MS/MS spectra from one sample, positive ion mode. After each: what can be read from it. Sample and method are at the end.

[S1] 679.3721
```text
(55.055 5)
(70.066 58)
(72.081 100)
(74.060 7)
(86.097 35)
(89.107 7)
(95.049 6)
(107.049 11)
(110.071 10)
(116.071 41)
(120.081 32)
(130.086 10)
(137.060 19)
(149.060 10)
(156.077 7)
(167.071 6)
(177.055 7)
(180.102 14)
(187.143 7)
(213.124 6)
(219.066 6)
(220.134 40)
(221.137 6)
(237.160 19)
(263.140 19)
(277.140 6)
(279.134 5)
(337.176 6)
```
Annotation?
By mass alone: 156.077 C6H10N3O2+, 137.060 C8H9O2+, 130.086 C6H12NO2+, 120.081 C8H10N+, 116.071 C5H10NO2+, 110.071 C5H8N3+, 107.049 C7H7O+, 95.049 C6H7O+, 89.107 C4H13N2+, 86.097 C5H12N+, 74.060 C3H8NO+, 72.081 C4H10N+, 70.066 C4H8N+. Often a marker: 120.081 (phenylalanine immonium), 86.097 (leucine or isoleucine immonium), 70.066 (proline immonium); isomers are possible. No confident formula. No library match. RT 2.9 min.

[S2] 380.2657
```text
(57.034 28) C3H5O+
(67.055 26) C5H7+
(69.070 25) C5H9+
(79.055 29) C6H7+
(81.070 68) C6H9+
(83.049 26) C5H7O+
(86.097 36)
(93.070 34) C7H9+
(95.086 64) C7H11+
(97.065 40) C6H9O+
(107.086 45) C8H11+
(109.065 51) C7H9O+
(109.101 42) C8H13+
(120.081 24)
(121.101 24)
(123.081 37) C8H11O+
(125.096 29) C8H13O+
(126.022 30)
(131.086 26) C10H11+
(135.081 23) C9H11O+
(137.096 33) C9H13O+
(149.060 23) C9H9O2+
(155.107 52) C9H15O2+
(187.144 100)
(211.133 28)
(273.185 27)
(291.196 92) C18H27O3+ loss of H11NO4
(309.206 50) C18H29O4+ loss of H9NO3
```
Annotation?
Tentative composition C18H38NO7+. Confidence 0.78. RT 2.7 min.

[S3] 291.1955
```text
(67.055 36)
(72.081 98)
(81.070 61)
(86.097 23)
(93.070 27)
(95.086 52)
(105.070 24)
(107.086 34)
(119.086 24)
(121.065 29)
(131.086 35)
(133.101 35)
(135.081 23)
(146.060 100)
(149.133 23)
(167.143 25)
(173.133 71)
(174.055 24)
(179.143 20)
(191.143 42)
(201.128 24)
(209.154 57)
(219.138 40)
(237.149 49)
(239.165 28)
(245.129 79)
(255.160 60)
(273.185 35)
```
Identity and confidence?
Mass differences fit H2O to 273.185. By mass alone: 173.133 C13H17+, 167.143 C11H19O+, 149.133 C11H17+, 135.081 C9H11O+, 131.086 C10H11+, 121.065 C8H9O+, 119.086 C9H11+, 107.086 C8H11+, 105.070 C8H9+, 95.086 C7H11+, 93.070 C7H9+, 86.097 C5H12N+, 81.070 C6H9+, 72.081 C4H10N+, 67.055 C5H7+. Often a marker: 86.097 (leucine or isoleucine immonium); isomers are possible. No confident formula. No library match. RT 2.8 min.

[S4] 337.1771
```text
(81.070 3)
(121.101 3)
(124.076 9) C7H10NO+
(126.092 3)
(136.076 8) C8H10NO+
(152.071 9) C8H10NO2+
(154.087 16) C8H12NO2+
(164.071 100) C9H10NO2+
(165.074 9)
(180.066 8) C9H10NO3+
(182.081 83) C9H12NO3+
(183.085 8)
```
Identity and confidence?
Tentative composition C17H25N2O5+. This scan alone may not settle the call. Confidence 0.67. RT 2.8 min.

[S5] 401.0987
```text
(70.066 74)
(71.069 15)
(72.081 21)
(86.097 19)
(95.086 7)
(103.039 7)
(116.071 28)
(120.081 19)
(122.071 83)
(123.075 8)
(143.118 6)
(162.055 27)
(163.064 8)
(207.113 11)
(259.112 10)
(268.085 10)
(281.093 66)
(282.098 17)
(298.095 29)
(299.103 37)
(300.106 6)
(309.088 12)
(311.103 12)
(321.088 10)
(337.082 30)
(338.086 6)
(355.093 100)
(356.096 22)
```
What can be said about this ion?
Mass differences fit CH2O2 to 355.093, CH2O2 + H2O to 337.082. By mass alone: 143.118 C7H15N2O+, 122.071 C6H8N3+, 120.081 C8H10N+, 116.071 C5H10NO2+, 103.039 C4H7O3+, 95.086 C7H11+, 86.097 C5H12N+, 72.081 C4H10N+, 70.066 C4H8N+. Often a marker: 120.081 (phenylalanine immonium), 86.097 (leucine or isoleucine immonium), 70.066 (proline immonium); isomers are possible. No confident formula. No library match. RT 2.8 min.

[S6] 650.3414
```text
(70.066 20) C4H8N+
(72.081 18) C4H10N+
(82.065 7) C5H8N+
(84.081 8) C5H10N+
(86.097 23) C5H12N+
(100.076 100) C5H10NO+
(116.071 54) C5H10NO2+
(120.081 41) C8H10N+
(127.087 7) C6H11N2O+
(137.060 12) C8H9O2+
(145.097 10) C6H13N2O2+
(169.134 6) C9H17N2O+
(177.055 6) C10H9O3+
(195.149 11) C11H19N2O+
(203.103 9) C8H15N2O4+
(206.118 17) C12H16NO2+
(213.160 20) C11H21N2O2+
(229.119 28) C10H17N2O4+
(241.155 9) C12H21N2O3+
(247.129 78) C10H19N2O5+
(248.133 7)
(256.130 8) C11H18N3O4+
(263.139 38) C14H19N2O3+
(274.140 12) C11H20N3O5+
(342.203 16) C16H28N3O5+
(360.213 31) C16H30N3O6+
(370.198 7) C17H28N3O6+
(388.207 10) C17H30N3O7+
```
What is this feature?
Ion C31H48N5O10+, likely [M+H]+ of C31H47N5O10; structure open. Confidence 0.73. RT 2.8 min.

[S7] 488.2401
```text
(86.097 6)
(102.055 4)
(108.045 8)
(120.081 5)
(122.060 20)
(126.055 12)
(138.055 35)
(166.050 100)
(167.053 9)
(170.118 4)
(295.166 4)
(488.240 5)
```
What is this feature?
By mass alone: 138.055 C7H8NO2+, 126.055 C6H8NO2+, 122.060 C7H8NO+, 120.081 C8H10N+, 108.045 C6H6NO+, 86.097 C5H12N+. Ranked ion formulas (unconfirmed): C25H34N3O7+ (100% of fragment height). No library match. RT 2.8 min.

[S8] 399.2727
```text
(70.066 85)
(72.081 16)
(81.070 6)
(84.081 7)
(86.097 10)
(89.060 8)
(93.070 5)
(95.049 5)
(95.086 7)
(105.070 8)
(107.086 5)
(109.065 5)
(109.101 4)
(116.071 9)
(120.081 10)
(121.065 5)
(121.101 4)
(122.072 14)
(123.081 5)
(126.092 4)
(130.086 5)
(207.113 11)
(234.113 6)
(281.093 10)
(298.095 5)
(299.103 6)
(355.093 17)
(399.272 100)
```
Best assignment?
By mass alone: 130.086 C6H12NO2+, 126.092 C7H12NO+, 123.081 C8H11O+, 122.072 C6H8N3+, 121.065 C8H9O+, 120.081 C8H10N+, 116.071 C5H10NO2+, 109.101 C8H13+, 109.065 C7H9O+, 107.086 C8H11+, 105.070 C8H9+, 95.086 C7H11+, 95.049 C6H7O+, 93.070 C7H9+, 89.060 C4H9O2+, 86.097 C5H12N+, 84.081 C5H10N+, 81.070 C6H9+, 72.081 C4H10N+, 70.066 C4H8N+. Often a marker: 70.066 (proline immonium); isomers are possible. No confident formula. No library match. RT 2.8 min.

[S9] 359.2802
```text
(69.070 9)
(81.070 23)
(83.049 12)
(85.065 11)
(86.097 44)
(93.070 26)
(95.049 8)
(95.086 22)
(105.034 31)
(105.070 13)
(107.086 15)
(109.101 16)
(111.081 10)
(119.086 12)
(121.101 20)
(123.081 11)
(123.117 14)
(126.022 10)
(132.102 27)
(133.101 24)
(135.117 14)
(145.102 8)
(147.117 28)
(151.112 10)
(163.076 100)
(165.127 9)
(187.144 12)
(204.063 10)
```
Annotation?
By mass alone: 151.112 C10H15O+, 147.117 C11H15+, 145.102 C11H13+, 132.102 C6H14NO2+, 123.117 C9H15+, 123.081 C8H11O+, 119.086 C9H11+, 111.081 C7H11O+, 109.101 C8H13+, 107.086 C8H11+, 105.070 C8H9+, 95.086 C7H11+, 95.049 C6H7O+, 93.070 C7H9+, 86.097 C5H12N+, 85.065 C5H9O+, 83.049 C5H7O+, 81.070 C6H9+, 69.070 C5H9+. Often a marker: 86.097 (leucine or isoleucine immonium); isomers are possible. No confident formula. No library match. RT 2.8 min.

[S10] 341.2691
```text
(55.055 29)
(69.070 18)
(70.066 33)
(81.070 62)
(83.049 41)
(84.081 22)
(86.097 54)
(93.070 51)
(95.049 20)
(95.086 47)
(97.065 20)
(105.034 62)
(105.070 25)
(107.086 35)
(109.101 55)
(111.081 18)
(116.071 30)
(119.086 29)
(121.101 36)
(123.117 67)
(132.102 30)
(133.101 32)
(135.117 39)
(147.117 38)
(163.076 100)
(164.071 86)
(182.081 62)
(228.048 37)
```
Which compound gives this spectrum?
By mass alone: 132.102 C6H14NO2+, 123.117 C9H15+, 119.086 C9H11+, 116.071 C5H10NO2+, 111.081 C7H11O+, 109.101 C8H13+, 107.086 C8H11+, 105.070 C8H9+, 97.065 C6H9O+, 95.086 C7H11+, 95.049 C6H7O+, 93.070 C7H9+, 86.097 C5H12N+, 84.081 C5H10N+, 83.049 C5H7O+, 81.070 C6H9+, 70.066 C4H8N+, 69.070 C5H9+. Often a marker: 86.097 (leucine or isoleucine immonium), 84.081 (lysine or pipecolate immonium), 70.066 (proline immonium); isomers are possible. No confident formula. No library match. RT 2.8 min.

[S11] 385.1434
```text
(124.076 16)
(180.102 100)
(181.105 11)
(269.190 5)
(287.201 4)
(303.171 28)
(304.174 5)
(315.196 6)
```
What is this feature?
By mass alone: 124.076 C7H10NO+. Ranked ion formulas (unconfirmed): C17H25N2O6S+ (59% of fragment height). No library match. RT 2.8 min.

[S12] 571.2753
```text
(70.066 89) C4H8N+
(72.081 17) C4H10N+
(84.081 9) C5H10N+
(86.097 49) C5H12N+
(95.049 8) C6H7O+
(110.071 10) C5H8N3+
(116.071 20) C5H10NO2+
(120.081 30) C8H10N+
(124.037 9) C4H7NNaO2+
(126.055 8) C6H8NO2+
(138.053 36) C5H9NNaO2+
(168.063 20) C6H11NNaO3+
(170.042 9) C5H9NNaO4+
(188.069 41) C9H11NNaO2+
(198.053 11) C10H9NNaO2+
(206.118 24) C12H16NO2+
(215.139 42) C10H19N2O3+
(229.155 10) C11H21N2O3+
(285.122 14) C14H18N2NaO3+
(301.153 98) C15H22N2NaO3+
(302.156 14)
(312.192 54) C15H26N3O4+
(358.174 14) C17H25N3NaO4+
(398.206 100) C20H29N3NaO4+
(399.210 27)
(455.226 15) C22H32N4NaO5+
(527.248 8) C25H36N4NaO7+ loss of C2H4O
(571.275 27) C27H40N4NaO8+ (precursor)
```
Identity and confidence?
Ion C27H40N4NaO8+, likely [M+Na]+ of C27H40N4O8; structure open. This ion alone may not settle the call. Confidence 0.82. RT 2.8 min.

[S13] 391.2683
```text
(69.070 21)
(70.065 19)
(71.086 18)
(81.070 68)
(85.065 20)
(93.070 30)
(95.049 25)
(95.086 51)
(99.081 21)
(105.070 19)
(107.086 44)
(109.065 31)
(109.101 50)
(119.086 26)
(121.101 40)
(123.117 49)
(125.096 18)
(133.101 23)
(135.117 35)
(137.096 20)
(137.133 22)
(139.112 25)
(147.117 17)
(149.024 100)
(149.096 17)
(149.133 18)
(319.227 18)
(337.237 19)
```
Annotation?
Mass differences fit 3 H2O to 337.237. By mass alone: 149.133 C11H17+, 149.096 C10H13O+, 147.117 C11H15+, 139.112 C9H15O+, 137.133 C10H17+, 137.096 C9H13O+, 125.096 C8H13O+, 123.117 C9H15+, 119.086 C9H11+, 109.101 C8H13+, 109.065 C7H9O+, 107.086 C8H11+, 105.070 C8H9+, 99.081 C6H11O+, 95.086 C7H11+, 95.049 C6H7O+, 93.070 C7H9+, 85.065 C5H9O+, 81.070 C6H9+, 71.086 C5H11+, 70.065 C4H8N+, 69.070 C5H9+. Often a marker: 70.065 (proline immonium); isomers are possible. No confident formula. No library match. RT 2.8 min.

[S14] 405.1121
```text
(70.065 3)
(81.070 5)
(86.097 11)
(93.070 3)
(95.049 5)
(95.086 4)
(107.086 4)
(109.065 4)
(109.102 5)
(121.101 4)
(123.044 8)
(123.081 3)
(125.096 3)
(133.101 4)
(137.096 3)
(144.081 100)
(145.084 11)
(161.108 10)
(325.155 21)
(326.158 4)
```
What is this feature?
Mass differences fit SO3 to 325.155. Ranked ion formulas (unconfirmed): C19H21N2O6S+ (91% of fragment height). Top candidate: [M+H]+ of C19H20N2O6S. If C19H21N2O6S+: main product ions: 325.155 C19H21N2O3+, 161.108 C10H13N2+, 144.081 C10H10N+, 123.044 C7H7O2+, 109.102 C8H13+, 109.065 C7H9O+, 95.086 C7H11+, 95.049 C6H7O+, 86.097 C5H12N+, 81.070 C6H9+. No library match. RT 2.7 min.

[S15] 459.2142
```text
(70.066 70) C4H8N+
(72.081 57) C4H10N+
(84.081 24) C5H10N+
(86.097 75) C5H12N+
(107.049 14) C7H7O+
(110.072 17)
(116.071 17) C5H10NO2+
(120.081 16) C8H10N+
(123.044 14) C7H7O2+
(126.022 15)
(130.123 71) C7H16NO+
(137.060 19) C8H9O2+
(148.004 63)
(149.060 11) C9H9O2+
(156.077 15)
(179.070 14) C10H11O3+
(196.097 10) C10H14NO3+
(206.118 100) C12H16NO2+
(207.121 11)
(222.113 22) C12H16NO3+
(267.171 14) C14H23N2O3+
(277.192 14) C16H25N2O2+
(294.170 17) C16H24NO4+
(295.202 30) C16H27N2O3+
(311.092 19) C18H15O5+
(335.238 14)
(371.113 22) C20H19O7+ loss of C4H12N2
(459.213 11) C24H31N2O7+ (precursor)
```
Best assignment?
Tentative composition C24H31N2O7+. This ion alone may not settle the call. Confidence 0.71. RT 2.7 min.

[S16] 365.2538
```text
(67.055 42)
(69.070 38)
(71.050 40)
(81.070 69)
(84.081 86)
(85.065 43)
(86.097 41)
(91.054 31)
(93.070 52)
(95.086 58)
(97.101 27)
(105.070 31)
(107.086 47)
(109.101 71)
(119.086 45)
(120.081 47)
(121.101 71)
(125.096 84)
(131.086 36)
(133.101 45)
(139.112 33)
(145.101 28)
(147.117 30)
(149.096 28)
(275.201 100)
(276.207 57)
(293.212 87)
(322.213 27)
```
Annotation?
By mass alone: 149.096 C10H13O+, 147.117 C11H15+, 145.101 C11H13+, 139.112 C9H15O+, 131.086 C10H11+, 125.096 C8H13O+, 120.081 C8H10N+, 119.086 C9H11+, 109.101 C8H13+, 107.086 C8H11+, 105.070 C8H9+, 97.101 C7H13+, 95.086 C7H11+, 93.070 C7H9+, 91.054 C7H7+, 86.097 C5H12N+, 85.065 C5H9O+, 84.081 C5H10N+, 81.070 C6H9+, 71.050 C4H7O+, 69.070 C5H9+, 67.055 C5H7+. Often a marker: 120.081 (phenylalanine immonium), 91.054 (benzyl or tropylium), 86.097 (leucine or isoleucine immonium); isomers are possible. No confident formula. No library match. RT 2.7 min.

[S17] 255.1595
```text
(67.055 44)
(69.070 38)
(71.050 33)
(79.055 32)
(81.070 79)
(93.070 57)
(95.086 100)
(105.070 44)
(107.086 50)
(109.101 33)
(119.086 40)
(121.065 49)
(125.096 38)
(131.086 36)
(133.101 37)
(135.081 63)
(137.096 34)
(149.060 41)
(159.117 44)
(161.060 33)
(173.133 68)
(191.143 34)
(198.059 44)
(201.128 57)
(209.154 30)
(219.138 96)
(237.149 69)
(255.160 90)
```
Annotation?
Mass differences fit H2O to 237.149, 2 H2O to 219.138, 3 H2O to 201.128, CH2O2 + H2O to 191.143. By mass alone: 137.096 C9H13O+, 135.081 C9H11O+, 125.096 C8H13O+, 121.065 C8H9O+, 119.086 C9H11+, 109.101 C8H13+, 107.086 C8H11+, 105.070 C8H9+, 95.086 C7H11+, 93.070 C7H9+, 81.070 C6H9+, 79.055 C6H7+, 71.050 C4H7O+, 69.070 C5H9+, 67.055 C5H7+. No confident formula. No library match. RT 2.8 min.

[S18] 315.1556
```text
(70.066 6) C4H8N+
(81.070 5) C6H9+
(84.081 6) C5H10N+
(86.060 5) C4H8NO+
(86.097 23) C5H12N+
(93.070 5) C7H9+
(95.086 5) C7H11+
(105.034 15) C7H5O+
(107.086 5) C8H11+
(109.101 5) C8H13+
(110.060 4) C6H8NO+
(112.076 16) C6H10NO+
(121.101 5)
(123.044 8) C7H7O2+
(132.102 5) C6H14NO2+
(138.055 5) C7H8NO2+
(140.071 35) C7H10NO2+
(149.060 100) C9H9O2+
(150.063 10)
(156.066 10) C7H10NO3+
(156.102 13) C8H14NO2+
(167.034 4) C8H7O4+
(183.077 6) C8H11N2O3+
(252.196 9)
(254.176 5)
(269.150 5) C13H21N2O4+ loss of CH2O2
(270.207 25)
(271.166 19) C13H23N2O4+ loss of CO2
```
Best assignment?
Tentative composition C14H23N2O6+. Confidence 0.70. RT 2.7 min.

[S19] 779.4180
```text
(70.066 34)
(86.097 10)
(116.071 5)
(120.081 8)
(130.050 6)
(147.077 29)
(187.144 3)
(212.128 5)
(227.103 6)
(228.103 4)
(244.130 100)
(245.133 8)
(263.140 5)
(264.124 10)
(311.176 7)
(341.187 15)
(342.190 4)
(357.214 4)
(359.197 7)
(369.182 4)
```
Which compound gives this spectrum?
By mass alone: 147.077 C5H11N2O3+, 130.050 C5H8NO3+, 120.081 C8H10N+, 116.071 C5H10NO2+, 86.097 C5H12N+, 70.066 C4H8N+. Often a marker: 70.066 (proline immonium); isomers are possible. No confident formula. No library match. RT 2.7 min.

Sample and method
Sample origin: Mus musculus
MS platform: Q Exactive
Preparation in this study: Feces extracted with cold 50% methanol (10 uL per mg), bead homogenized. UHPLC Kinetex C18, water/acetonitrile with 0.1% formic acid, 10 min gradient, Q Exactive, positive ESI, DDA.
Material: feces
Method: C18 positive mode DDA Q Exactive
Dataset: Maternal Infant Mouse Antibiotics
Keywords: antibiotics, milk
Accession: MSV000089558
